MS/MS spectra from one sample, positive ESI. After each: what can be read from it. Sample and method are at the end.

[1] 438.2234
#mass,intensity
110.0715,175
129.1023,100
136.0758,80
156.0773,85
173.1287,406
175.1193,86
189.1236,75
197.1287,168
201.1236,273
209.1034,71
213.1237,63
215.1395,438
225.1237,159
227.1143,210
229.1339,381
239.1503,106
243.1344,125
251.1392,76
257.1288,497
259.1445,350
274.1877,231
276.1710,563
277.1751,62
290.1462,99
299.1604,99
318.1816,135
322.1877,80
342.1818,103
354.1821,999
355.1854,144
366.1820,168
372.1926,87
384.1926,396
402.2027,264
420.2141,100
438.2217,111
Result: Likely formula C21H31N3O7 ([M+H]+, ion C21H32N3O7+). (p = 0.71). tR 0.7 min.
Peaks:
110.0715 C5H8N3+
136.0758 C8H10NO+
156.0773 C6H10N3O2+
173.1287 C8H17N2O2+
189.1236 C8H17N2O3+
197.1287 C10H17N2O2+
201.1236 C9H17N2O3+
213.1237 C10H17N2O3+
215.1395 C10H19N2O3+
225.1237 C11H17N2O3+
229.1339 C14H17N2O+
243.1344 C11H19N2O4+
251.1392 C13H19N2O3+
257.1288 C15H17N2O2+
259.1445 C15H19N2O2+
276.1710 C15H22N3O2+
299.1604 C14H23N2O5+
318.1816 C17H24N3O3+
342.1818 C19H24N3O3+ loss of C2H8O4
354.1821 C20H24N3O3+ loss of CH8O4
366.1820 C21H24N3O3+ loss of H8O4
372.1926 C20H26N3O4+ loss of CH6O3
384.1926 C21H26N3O4+ loss of 3 H2O
402.2027 C21H28N3O5+ loss of 2 H2O
420.2141 C21H30N3O6+ loss of H2O
438.2217 precursor

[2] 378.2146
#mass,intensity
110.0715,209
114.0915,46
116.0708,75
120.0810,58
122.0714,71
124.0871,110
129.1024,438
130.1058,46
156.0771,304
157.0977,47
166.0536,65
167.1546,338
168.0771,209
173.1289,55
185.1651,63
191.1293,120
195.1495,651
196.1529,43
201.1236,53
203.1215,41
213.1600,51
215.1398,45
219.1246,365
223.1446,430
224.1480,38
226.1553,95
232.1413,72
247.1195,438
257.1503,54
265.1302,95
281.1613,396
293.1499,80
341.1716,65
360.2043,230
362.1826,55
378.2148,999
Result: Tentative composition C18H28N5O4+. (p = 0.89). tR 0.7 min.
Peaks:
110.0715 C5H8N3+
114.0915 C6H12NO+
116.0708 C5H10NO2+
120.0810 C8H10N+
122.0714 C6H8N3+
124.0871 C6H10N3+
156.0771 C6H10N3O2+
157.0977 C7H13N2O2+
166.0536 C11H6N2+•
167.1546 C10H19N2+
168.0771 C7H10N3O2+
173.1289 C8H17N2O2+
185.1651 C10H21N2O+
191.1293 C10H15N4+
195.1495 C11H19N2O+
201.1236 C9H17N2O3+
213.1600 C11H21N2O2+
215.1398 C10H19N2O3+
219.1246 C11H15N4O+
223.1446 C12H19N2O2+
226.1553 C11H20N3O2+
232.1413 C8H18N5O3+
247.1195 C12H15N4O2+
257.1503 C12H21N2O4+
265.1302 C12H17N4O3+
281.1613 C13H21N4O3+ loss of C5H7NO
293.1499 C15H21N2O4+ loss of C3H7N3
360.2043 C18H26N5O3+ loss of H2O
362.1826 C17H24N5O4+ loss of CH4
378.2148 precursor

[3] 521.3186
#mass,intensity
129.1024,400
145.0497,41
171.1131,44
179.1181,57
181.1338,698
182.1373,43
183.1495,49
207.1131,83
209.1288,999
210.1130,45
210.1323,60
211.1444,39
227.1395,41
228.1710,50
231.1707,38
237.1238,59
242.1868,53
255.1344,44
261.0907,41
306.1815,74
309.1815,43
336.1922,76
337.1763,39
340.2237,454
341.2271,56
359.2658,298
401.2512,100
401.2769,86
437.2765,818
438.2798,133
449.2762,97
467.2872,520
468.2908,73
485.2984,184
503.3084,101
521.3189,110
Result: Tentative composition C23H45N4O9+. (p = 0.78). tR 0.6 min.
Peaks:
145.0497 C6H9O4+
171.1131 C8H15N2O2+
179.1181 C10H15N2O+
181.1338 C10H17N2O+
183.1495 C10H19N2O+
207.1131 C11H15N2O2+
209.1288 C11H17N2O2+
210.1130 C11H16NO3+
227.1395 C11H19N2O3+
228.1710 C11H22N3O2+
237.1238 C12H17N2O3+
242.1868 C12H24N3O2+
255.1344 C12H19N2O4+
261.0907 C18H13O2+
340.2237 C17H30N3O4+
359.2658 C17H35N4O4+
401.2512 C16H37N2O9+
401.2769 C19H37N4O5+
467.2872 C23H39N4O6+ loss of 3 H2O
485.2984 C23H41N4O7+ loss of 2 H2O
503.3084 C23H43N4O8+ loss of H2O
521.3189 precursor

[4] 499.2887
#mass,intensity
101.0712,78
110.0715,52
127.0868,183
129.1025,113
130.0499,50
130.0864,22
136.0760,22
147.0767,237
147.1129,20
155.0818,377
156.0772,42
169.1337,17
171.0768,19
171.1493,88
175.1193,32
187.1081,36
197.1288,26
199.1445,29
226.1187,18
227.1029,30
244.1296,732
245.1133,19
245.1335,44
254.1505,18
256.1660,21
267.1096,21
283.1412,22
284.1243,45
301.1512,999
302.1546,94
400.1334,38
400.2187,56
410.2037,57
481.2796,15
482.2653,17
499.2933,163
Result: Likely formula C22H38N6O7 ([M+H]+, ion C22H39N6O7+). (p = 0.84). tR 0.6 min.
Peaks:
101.0712 C4H9N2O+
110.0715 C5H8N3+
127.0868 C6H11N2O+
130.0499 C5H8NO3+
147.0767 C5H11N2O3+
155.0818 C7H11N2O2+
156.0772 C6H10N3O2+
171.1493 C9H19N2O+
244.1296 C10H18N3O4+
284.1243 C12H18N3O5+
301.1512 C12H21N4O5+
400.2187 C17H30N5O6+ loss of C5H9NO
410.2037 C18H28N5O6+ loss of C4H11NO
499.2933 precursor
Structure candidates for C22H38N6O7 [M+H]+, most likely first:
CC(C)C(N)C(=O)NC(C(=O)NCC(=O)N1CCCC1C(=O)NC(CCC(N)=O)C(=O)O)C(C)C (in silico) 0.17
something else 0.83

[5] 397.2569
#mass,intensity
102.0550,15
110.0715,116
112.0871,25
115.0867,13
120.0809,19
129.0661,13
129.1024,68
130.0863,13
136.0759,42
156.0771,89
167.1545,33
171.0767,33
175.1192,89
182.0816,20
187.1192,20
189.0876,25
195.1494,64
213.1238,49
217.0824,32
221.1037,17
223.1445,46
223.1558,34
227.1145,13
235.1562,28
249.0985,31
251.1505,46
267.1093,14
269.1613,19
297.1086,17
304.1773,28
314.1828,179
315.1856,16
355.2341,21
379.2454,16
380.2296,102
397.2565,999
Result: Likely formula C18H32N6O4 ([M+H]+, ion C18H33N6O4+). (p = 0.71). tR 0.6 min.
Peaks:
102.0550 C4H8NO2+
110.0715 C5H8N3+
112.0871 C5H10N3+
115.0867 C5H11N2O+
120.0809 C8H10N+
129.0661 C5H9N2O2+
130.0863 C6H12NO2+
136.0759 C8H10NO+
156.0771 C6H10N3O2+
167.1545 C10H19N2+
171.0767 C7H11N2O3+
175.1192 C6H15N4O2+
182.0816 C9H12NO3+
187.1192 C7H15N4O2+
195.1494 C11H19N2O+
213.1238 C10H17N2O3+
221.1037 C10H13N4O2+
223.1445 C12H19N2O2+
223.1558 C11H19N4O+
227.1145 C9H15N4O3+
235.1562 C12H19N4O+
251.1505 C12H19N4O2+
267.1093 C11H15N4O4+
269.1613 C12H21N4O3+
304.1773 C15H22N5O2+ loss of C3H11NO2
314.1828 C13H24N5O4+ loss of C5H9N
355.2341 C17H31N4O4+ loss of CH2N2
379.2454 C18H31N6O3+ loss of H2O
380.2296 C18H30N5O4+ loss of NH3
397.2565 precursor

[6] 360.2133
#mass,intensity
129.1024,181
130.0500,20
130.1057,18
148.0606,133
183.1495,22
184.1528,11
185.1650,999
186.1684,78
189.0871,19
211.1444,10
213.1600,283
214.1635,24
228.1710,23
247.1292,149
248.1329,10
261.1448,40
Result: Likely formula C16H29N3O6 ([M+H]+, ion C16H30N3O6+). Likely class: Polypeptides. (p = 1.00). tR 0.6 min.
Peaks:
148.0606 C5H10NO4+
185.1650 C10H21N2O+
213.1600 C11H21N2O2+
247.1292 C10H19N2O5+
Structure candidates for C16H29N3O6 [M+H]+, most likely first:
Leu-Val-Glu, CC(C)CC(N)C(=O)NC(C(=O)NC(CCC(=O)O)C(=O)O)C(C)C 0.07
Ile-Val-Glu, CCC(C)C(N)C(=O)NC(C(=O)NC(CCC(=O)O)C(=O)O)C(C)C 0.05
something else 0.88

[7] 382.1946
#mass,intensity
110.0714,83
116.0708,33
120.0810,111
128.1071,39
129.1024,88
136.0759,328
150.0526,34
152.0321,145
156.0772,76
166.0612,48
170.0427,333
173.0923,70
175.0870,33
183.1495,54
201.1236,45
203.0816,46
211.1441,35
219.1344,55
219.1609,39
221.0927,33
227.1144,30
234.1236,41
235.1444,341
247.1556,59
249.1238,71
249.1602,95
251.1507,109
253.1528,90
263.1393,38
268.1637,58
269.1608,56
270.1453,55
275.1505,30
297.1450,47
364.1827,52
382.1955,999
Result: Likely formula C16H29N3O6 ([M+Na]+, ion C16H29N3NaO6+). (p = 0.84). tR 0.6 min.
Peaks:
110.0714 C5H8N3+
116.0708 C5H10NO2+
120.0810 C8H10N+
128.1071 C7H14NO+
136.0759 C8H10NO+
150.0526 C6H9NNaO2+
152.0321 C5H7NNaO3+
156.0772 C6H10N3O2+
166.0612 C7H8N3O2+
170.0427 C5H9NNaO4+
173.0923 C7H13N2O3+
175.0870 C10H11N2O+
183.1495 C10H19N2O+
201.1236 C9H17N2O3+
203.0816 C11H11N2O2+
211.1441 C11H19N2O2+
219.1344 C9H19N2O4+
235.1444 C13H19N2O2+
249.1238 C13H17N2O3+
249.1602 C14H21N2O2+
253.1528 C11H22N2NaO3+
263.1393 C14H19N2O3+
268.1637 C11H23N3NaO3+
270.1453 C12H20N3O4+
297.1450 C14H21N2O5+ loss of C2H8NNaO
382.1955 precursor

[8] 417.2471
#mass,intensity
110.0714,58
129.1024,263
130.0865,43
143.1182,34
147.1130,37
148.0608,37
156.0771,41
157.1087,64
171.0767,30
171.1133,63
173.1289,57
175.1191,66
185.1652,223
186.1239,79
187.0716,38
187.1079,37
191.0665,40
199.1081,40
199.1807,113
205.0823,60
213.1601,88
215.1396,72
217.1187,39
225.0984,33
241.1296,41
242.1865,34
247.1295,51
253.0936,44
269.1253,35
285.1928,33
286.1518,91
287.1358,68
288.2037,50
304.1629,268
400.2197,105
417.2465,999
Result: Likely formula C17H32N6O6 ([M+H]+, ion C17H33N6O6+). This scan alone may not settle the call. (p = 0.77). tR 0.6 min.
Peaks:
110.0714 C5H8N3+
130.0865 C6H12NO2+
143.1182 C7H15N2O+
147.1130 C6H15N2O2+
148.0608 C5H10NO4+
156.0771 C6H10N3O2+
157.1087 C6H13N4O+
171.0767 C7H11N2O3+
171.1133 C8H15N2O2+
173.1289 C8H17N2O2+
175.1191 C6H15N4O2+
185.1652 C10H21N2O+
186.1239 C8H16N3O2+
187.0716 C7H11N2O4+
187.1079 C8H15N2O3+
191.0665 C6H11N2O5+
199.1081 C9H15N2O3+
199.1807 C11H23N2O+
205.0823 C7H13N2O5+
213.1601 C11H21N2O2+
215.1396 C10H19N2O3+
217.1187 C9H17N2O4+
225.0984 C9H13N4O3+
241.1296 C10H17N4O3+
242.1865 C12H24N3O2+
247.1295 C10H19N2O5+
269.1253 C11H17N4O4+
285.1928 C13H25N4O3+
286.1518 C11H20N5O4+
287.1358 C11H19N4O5+
288.2037 C12H26N5O3+
400.2197 C17H30N5O6+ loss of NH3
417.2465 precursor

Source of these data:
Organism: Paenibacillus sp. BK673
Mass spectrometer: Q Exactive
Sample: medium: R2A; material: culture supernatant; extract: methanol-water (1:1); method: C18 reverse phase, positive mode, Q Exactive; strain: Paenibacillus sp. BK673
Project: Populus trees 153 microbial isolates
Repository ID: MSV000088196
